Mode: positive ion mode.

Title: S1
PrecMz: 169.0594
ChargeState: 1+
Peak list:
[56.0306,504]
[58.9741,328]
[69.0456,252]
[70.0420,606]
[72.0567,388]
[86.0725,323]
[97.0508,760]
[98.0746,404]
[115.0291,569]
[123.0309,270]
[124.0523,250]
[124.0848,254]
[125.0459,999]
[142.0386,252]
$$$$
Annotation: Likely formula C7H8N2O3 ([M+H]+, ion C7H9N2O3+). This scan alone may not settle the call. tR 0.8 min.
Fragment ions: m/z 69.0456 C3H5N2+ (loss of C4H4O3)
Possible structures for C7H8N2O3 [M+H]+ (probability): 4-Methoxy-2-nitroaniline, COc1ccc(N)c([N+](=O)[O-])c1 (8%); (5-amino-4-oxocyclohexa-1,5-dien-1-yl) carbamate, NC(=O)OC1=CCC(=O)C(N)=C1 (4%); something else (88%)

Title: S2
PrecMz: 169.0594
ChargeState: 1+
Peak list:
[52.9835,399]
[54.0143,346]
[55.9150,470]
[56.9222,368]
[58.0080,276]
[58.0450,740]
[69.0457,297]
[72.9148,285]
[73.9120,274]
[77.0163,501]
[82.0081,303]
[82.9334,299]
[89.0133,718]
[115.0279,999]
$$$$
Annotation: Tentative composition C7H9N2O3+. Much of the strong signal is not assigned to this ion. tR 0.8 min.

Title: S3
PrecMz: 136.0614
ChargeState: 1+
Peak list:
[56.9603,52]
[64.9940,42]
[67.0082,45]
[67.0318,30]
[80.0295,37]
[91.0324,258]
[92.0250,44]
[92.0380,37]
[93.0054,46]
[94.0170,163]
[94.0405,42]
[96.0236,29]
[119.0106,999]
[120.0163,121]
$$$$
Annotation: Tentative composition C5H6N5+. Much of the strong signal is not assigned to this ion. tR 0.8 min.

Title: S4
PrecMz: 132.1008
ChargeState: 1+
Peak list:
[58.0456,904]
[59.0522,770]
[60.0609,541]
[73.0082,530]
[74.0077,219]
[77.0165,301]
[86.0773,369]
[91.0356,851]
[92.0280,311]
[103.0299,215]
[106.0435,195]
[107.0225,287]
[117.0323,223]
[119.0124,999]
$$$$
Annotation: Tentative composition C6H14NO2+. tR 0.8 min.

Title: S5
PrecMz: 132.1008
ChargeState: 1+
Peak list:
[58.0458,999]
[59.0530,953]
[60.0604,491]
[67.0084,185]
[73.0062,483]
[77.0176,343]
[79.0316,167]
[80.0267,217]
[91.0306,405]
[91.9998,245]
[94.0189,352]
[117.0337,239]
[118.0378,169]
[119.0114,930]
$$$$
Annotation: Tentative composition C6H14NO2+. This scan alone may not settle the call. Much of the strong signal is not assigned to this ion. tR 0.8 min.

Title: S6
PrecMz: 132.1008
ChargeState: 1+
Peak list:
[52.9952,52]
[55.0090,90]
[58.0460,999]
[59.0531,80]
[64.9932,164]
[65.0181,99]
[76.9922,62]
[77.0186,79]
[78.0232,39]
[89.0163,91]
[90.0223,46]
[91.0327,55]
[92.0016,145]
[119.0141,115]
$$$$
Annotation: Tentative composition C6H14NO2+. This scan alone may not settle the call. Much of the strong signal is not assigned to this ion. tR 0.8 min.

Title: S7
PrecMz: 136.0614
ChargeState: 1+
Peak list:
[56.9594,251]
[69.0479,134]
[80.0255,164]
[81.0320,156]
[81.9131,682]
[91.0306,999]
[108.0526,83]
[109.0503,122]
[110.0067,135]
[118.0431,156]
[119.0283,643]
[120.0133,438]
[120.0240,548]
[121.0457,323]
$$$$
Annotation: Tentative composition C5H6N5+. This scan alone may not settle the call. tR 0.8 min.

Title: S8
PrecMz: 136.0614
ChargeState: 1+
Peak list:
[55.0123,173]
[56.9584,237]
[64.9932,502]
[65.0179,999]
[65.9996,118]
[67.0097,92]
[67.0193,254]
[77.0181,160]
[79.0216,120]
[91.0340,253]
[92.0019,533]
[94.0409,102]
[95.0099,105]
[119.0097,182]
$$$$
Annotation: Tentative composition C5H6N5+. This scan alone may not settle the call. Much of the strong signal is not assigned to this ion. tR 0.8 min.

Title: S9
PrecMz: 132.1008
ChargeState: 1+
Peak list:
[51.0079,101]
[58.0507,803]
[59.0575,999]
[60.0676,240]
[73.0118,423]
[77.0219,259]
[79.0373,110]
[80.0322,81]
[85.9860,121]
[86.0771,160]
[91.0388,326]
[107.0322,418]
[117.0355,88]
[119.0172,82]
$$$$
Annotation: The ion is C6H14NO2+. This scan alone may not settle the call. Much of the strong signal is not assigned to this ion. tR 0.8 min.

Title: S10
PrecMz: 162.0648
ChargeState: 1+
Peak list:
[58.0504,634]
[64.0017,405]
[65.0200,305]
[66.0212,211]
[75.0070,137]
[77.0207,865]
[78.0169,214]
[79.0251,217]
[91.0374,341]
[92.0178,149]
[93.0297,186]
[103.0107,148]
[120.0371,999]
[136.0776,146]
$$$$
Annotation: Tentative composition C8H8N3O+. This scan alone may not settle the call. Much of the strong signal is not assigned to this ion. tR 0.8 min.

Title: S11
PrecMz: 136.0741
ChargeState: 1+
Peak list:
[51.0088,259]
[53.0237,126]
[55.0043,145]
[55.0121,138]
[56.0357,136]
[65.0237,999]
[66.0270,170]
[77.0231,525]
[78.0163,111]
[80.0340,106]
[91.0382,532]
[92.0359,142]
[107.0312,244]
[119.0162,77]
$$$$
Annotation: Tentative composition C8H10NO+. This scan alone may not settle the call. Much of the strong signal is not assigned to this ion. tR 0.8 min.

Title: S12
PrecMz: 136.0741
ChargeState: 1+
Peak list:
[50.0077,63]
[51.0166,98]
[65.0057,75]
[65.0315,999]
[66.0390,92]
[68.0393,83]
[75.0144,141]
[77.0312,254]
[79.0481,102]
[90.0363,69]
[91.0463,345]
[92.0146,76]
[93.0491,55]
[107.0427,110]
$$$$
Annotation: The ion is C8H10NO+. This scan alone may not settle the call. Much of the strong signal is not assigned to this ion. tR 0.9 min.

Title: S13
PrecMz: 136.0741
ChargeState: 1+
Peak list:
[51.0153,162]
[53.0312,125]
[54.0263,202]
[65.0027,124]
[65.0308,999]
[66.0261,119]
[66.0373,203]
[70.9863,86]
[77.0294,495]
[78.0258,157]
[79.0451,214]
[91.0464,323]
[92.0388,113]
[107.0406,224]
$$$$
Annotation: The ion is C8H10NO+. This scan alone may not settle the call. Much of the strong signal is not assigned to this ion. tR 0.9 min.

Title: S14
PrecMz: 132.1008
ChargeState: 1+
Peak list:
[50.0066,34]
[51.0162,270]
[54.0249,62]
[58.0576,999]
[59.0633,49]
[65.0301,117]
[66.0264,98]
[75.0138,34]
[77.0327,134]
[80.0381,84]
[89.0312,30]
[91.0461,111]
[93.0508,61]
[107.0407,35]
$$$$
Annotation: Tentative composition C6H14NO2+. This scan alone may not settle the call. Much of the strong signal is not assigned to this ion. tR 0.9 min.

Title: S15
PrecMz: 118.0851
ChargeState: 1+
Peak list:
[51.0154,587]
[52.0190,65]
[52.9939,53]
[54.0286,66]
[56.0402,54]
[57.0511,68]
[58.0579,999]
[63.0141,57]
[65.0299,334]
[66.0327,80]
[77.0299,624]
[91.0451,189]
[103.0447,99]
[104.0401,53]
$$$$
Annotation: Tentative composition C5H12NO2+. This scan alone may not settle the call. Much of the strong signal is not assigned to this ion. tR 0.9 min.

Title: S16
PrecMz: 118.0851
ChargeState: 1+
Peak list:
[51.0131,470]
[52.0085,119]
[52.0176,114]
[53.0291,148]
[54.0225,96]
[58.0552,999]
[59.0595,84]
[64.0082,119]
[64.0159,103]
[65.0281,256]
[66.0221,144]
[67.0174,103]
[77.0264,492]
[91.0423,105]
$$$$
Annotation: Tentative composition C5H12NO2+. This scan alone may not settle the call. Much of the strong signal is not assigned to this ion. tR 0.9 min.

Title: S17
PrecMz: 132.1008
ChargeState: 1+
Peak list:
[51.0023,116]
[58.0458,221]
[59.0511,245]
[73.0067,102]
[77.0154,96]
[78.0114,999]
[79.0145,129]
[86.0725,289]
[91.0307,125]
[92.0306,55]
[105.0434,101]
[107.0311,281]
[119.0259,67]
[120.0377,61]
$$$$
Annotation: Tentative composition C6H14NO2+. tR 1.0 min.

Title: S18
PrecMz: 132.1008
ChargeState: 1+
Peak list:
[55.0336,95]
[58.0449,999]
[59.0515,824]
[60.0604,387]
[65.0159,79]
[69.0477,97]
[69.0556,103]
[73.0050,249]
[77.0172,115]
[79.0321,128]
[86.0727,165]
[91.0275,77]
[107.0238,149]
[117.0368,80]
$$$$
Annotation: Tentative composition C6H14NO2+. This scan alone may not settle the call. Much of the strong signal is not assigned to this ion. tR 1.0 min.

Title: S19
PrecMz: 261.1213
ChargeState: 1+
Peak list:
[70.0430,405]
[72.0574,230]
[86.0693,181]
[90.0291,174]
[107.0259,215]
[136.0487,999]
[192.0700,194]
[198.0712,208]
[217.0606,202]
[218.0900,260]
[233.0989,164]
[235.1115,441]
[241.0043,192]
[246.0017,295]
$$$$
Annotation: The ion is C14H17N2O3+. This scan alone may not settle the call. Much of the strong signal is not assigned to this ion. tR 1.0 min.

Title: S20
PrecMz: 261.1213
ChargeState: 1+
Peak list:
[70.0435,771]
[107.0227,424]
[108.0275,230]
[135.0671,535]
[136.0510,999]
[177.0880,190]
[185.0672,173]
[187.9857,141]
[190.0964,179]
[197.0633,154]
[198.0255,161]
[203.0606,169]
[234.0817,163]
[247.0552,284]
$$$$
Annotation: The ion is C14H17N2O3+. This scan alone may not settle the call. Much of the strong signal is not assigned to this ion. tR 1.0 min.

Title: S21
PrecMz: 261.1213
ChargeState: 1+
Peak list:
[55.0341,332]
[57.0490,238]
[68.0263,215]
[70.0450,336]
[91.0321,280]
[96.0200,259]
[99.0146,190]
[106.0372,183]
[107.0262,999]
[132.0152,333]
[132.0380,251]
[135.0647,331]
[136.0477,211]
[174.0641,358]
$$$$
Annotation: The ion is C14H17N2O3+. This scan alone may not settle the call. Much of the strong signal is not assigned to this ion. tR 1.0 min.

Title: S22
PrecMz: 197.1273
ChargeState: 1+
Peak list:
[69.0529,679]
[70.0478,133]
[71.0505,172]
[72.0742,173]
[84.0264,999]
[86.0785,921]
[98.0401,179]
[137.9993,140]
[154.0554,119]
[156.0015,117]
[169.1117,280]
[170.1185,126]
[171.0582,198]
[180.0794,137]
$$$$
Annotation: The ion is C10H17N2O2+. This scan alone may not settle the call. tR 1.0 min.

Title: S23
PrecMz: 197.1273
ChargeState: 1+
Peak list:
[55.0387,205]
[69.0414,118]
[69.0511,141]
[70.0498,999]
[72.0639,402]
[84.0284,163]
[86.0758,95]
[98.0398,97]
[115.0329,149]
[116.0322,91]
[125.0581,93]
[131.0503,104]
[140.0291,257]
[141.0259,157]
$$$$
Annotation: The ion is C10H17N2O2+. This scan alone may not settle the call. Much of the strong signal is not assigned to this ion. tR 1.0 min.

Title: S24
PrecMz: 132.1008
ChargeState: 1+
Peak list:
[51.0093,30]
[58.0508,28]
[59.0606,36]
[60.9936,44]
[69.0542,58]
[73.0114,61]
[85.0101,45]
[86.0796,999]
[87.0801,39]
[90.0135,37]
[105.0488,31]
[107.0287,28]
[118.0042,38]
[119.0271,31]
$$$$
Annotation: Tentative composition C6H14NO2+. This scan alone may not settle the call. tR 1.0 min.

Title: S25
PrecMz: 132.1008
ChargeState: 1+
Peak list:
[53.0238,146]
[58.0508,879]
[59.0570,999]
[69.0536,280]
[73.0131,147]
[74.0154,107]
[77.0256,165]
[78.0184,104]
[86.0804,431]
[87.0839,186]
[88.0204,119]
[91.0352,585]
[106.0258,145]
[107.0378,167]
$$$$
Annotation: Tentative composition C6H14NO2+. This scan alone may not settle the call. Much of the strong signal is not assigned to this ion. tR 1.0 min.

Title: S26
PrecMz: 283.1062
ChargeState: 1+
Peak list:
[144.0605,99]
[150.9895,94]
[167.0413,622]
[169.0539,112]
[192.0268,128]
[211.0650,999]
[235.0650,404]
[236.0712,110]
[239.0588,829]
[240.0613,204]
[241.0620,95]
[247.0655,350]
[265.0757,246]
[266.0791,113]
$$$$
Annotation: The ion is C16H15N2O3+. This scan alone may not settle the call. tR 1.0 min.

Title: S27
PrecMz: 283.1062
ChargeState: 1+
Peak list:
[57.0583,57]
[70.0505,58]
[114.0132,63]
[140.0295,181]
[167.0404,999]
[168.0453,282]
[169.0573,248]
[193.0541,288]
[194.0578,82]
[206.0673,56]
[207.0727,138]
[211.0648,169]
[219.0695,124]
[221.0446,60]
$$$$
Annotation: The ion is C16H15N2O3+. This scan alone may not settle the call. Much of the strong signal is not assigned to this ion. tR 1.0 min.

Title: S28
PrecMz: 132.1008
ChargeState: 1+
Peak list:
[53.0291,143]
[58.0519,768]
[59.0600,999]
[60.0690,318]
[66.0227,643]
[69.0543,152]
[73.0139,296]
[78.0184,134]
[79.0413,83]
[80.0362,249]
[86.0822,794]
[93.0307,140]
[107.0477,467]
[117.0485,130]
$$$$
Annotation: Tentative composition C6H14NO2+. This scan alone may not settle the call. Much of the strong signal is not assigned to this ion. tR 1.1 min.

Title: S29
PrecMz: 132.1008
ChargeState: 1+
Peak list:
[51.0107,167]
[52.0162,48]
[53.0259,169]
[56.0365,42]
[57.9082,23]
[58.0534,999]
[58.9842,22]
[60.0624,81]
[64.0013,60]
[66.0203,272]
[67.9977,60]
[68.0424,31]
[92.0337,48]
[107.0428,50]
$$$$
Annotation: Tentative composition C6H14NO2+. Much of the strong signal is not assigned to this ion. tR 1.1 min.

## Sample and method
Organism or sample type: Antarctic bacteria
Acquired on: Agilent QTOF
Medium: R2YE
Treatment: untreated control
Study: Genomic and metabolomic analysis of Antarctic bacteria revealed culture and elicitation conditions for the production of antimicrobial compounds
Keywords: Metabolome, Antarctic, Bacteria
